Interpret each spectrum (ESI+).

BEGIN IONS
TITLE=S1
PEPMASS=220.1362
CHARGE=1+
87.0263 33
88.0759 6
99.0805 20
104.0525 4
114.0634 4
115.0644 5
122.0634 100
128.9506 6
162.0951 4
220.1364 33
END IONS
By mass alone: 99.0805 C6H11O+, 88.0759 C4H10NO+. Ranked ion formulas (unconfirmed): C10H22NO2S+ (79% of fragment height). It comes off at 74 s.

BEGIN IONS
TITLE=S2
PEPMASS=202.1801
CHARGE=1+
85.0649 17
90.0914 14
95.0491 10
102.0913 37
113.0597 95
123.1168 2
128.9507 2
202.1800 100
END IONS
Composition C11H24NO2+; not identified further. It comes off at 78 s.

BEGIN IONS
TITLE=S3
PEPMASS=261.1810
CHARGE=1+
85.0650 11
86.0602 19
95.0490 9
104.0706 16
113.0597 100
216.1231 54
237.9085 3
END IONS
Neutral losses: C2H7N to 216.1231. Likely formula C12H21NO4 ([M+NH4]+, ion C12H25N2O4+). Likely class: Carboxylic acids and derivatives. Estimated probability 0.71. It comes off at 78 s.
Chance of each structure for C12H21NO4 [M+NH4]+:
  4-methyl-2-(5-oxohexanoylamino)pentanoic acid, CC(=O)CCCC(=O)NC(CC(C)C)C(=O)O (0.07)
  CCC(C)C(NC(=O)CCCC(C)=O)C(=O)O (in silico) (0.03)
  not listed (0.90)

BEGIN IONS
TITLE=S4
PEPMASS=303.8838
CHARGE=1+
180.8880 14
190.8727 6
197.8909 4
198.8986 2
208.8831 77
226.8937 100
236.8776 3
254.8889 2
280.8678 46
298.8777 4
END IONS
Likely inorganic or metal-containing ion. Estimated probability 0.80. It comes off at 84 s.

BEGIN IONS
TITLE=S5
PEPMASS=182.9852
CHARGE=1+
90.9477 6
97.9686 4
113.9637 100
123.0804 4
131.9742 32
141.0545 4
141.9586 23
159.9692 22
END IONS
Likely inorganic or metal-containing ion. Estimated probability 0.80. It comes off at 86 s.

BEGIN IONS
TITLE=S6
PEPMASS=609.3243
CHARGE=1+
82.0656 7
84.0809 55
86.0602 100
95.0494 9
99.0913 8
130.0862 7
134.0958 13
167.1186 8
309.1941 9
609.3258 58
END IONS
By mass alone: 134.0958 C9H12N+, 99.0913 C5H11N2+, 95.0494 C6H7O+, 86.0602 C4H8NO+, 84.0809 C5H10N+. It comes off at 94 s.

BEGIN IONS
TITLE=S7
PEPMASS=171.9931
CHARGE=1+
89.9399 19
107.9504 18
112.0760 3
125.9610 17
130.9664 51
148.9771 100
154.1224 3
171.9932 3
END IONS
Likely inorganic or metal-containing ion. Estimated probability 0.80. It comes off at 101 s.

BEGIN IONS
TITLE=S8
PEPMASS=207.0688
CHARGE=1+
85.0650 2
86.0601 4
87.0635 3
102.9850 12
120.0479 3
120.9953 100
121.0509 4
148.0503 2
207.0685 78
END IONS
Likely formula C8H14O4S ([M+H]+, ion C8H15O4S+). Estimated probability 0.83. It comes off at 102 s.

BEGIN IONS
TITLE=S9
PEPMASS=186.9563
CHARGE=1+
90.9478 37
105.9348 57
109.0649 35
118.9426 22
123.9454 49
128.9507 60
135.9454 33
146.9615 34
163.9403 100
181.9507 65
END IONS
Likely inorganic or metal-containing ion. Estimated probability 0.80. It comes off at 102 s.

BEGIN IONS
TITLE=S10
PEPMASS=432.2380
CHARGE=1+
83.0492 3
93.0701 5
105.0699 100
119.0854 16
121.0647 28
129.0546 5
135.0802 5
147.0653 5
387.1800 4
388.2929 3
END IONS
Tentative composition C24H34NO6+. Estimated probability 0.85. It comes off at 105 s.

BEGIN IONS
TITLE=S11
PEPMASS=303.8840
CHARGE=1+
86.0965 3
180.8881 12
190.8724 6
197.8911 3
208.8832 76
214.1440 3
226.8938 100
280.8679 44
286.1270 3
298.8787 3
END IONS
Likely inorganic or metal-containing ion. Estimated probability 0.80. It comes off at 112 s.

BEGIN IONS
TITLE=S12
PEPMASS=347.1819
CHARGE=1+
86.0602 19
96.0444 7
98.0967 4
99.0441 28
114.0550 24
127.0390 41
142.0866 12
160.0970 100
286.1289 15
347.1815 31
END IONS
By mass alone: 160.0970 C7H14NO3+, 127.0390 C6H7O3+, 114.0550 C5H8NO2+, 99.0441 C5H7O2+, 86.0602 C4H8NO+. It comes off at 113 s.

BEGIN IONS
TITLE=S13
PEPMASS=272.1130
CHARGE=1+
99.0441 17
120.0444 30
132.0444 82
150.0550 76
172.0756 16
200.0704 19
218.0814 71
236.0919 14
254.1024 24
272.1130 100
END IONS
Neutral losses: H2O to 254.1024, 2 H2O to 236.0919, 3 H2O to 218.0814. Tentatively O=C(O)c1ccccc1NCC(O)C(O)C(O)CO (C12H17NO6, [M+H]+). Estimated probability 0.70. It comes off at 114 s.
Chance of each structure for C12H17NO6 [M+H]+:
  O=C(O)c1ccccc1NCC(O)C(O)C(O)CO (0.70)
  not listed (0.30)

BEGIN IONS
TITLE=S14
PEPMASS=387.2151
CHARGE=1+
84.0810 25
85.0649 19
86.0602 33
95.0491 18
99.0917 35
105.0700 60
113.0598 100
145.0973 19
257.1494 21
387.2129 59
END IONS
Tentative composition C18H31N2O7+. Estimated probability 0.70. It comes off at 114 s.

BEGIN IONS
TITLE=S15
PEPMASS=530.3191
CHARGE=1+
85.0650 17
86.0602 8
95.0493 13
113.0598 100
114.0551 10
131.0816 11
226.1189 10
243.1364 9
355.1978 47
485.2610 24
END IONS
Neutral losses: C2H7N to 485.2610. By mass alone: 131.0816 C5H11N2O2+, 114.0551 C5H8NO2+, 113.0598 C6H9O2+, 95.0493 C6H7O+, 85.0650 C5H9O+. Ranked ion formulas (unconfirmed): C24H44N5O8+ (100% of fragment height). It comes off at 115 s.

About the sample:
Organism: Eutypa lata
MS platform: Q Exactive
Study design: Untargeted metabolomics of Eutypa lata fungal culture extracts, examining siderophore production with and without added iron. Design compares cultures grown with iron addition to those without.
Preparation in this study: Fungal culture extracts analysed by LC-MS on a Q Exactive.
Sample metadata: extract: culture extract; treatment: iron added
Dataset: Fungal siderophores with iron-addition
Keywords: wine, fungus, siderophore, iron
